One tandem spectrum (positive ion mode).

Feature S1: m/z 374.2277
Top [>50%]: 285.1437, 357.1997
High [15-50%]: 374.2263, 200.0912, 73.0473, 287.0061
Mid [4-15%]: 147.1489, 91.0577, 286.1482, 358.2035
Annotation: Tentative composition C17H32N3O6+. This scan alone may not settle the call. (p = 0.82). tR 3.5 min.
Assigned peaks: 374.2263 C17H32N3O6+ precursor; 285.1437 C13H21N2O5+ (loss of C4H11NO); 200.0912 C9H14NO4+; 147.1489 C7H19N2O+

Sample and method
Listed for the study as a whole: Bacteria, Fungi
Acquired on: Q Exactive Plus
Setting: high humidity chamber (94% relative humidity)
Material: building material coupon swab
Project: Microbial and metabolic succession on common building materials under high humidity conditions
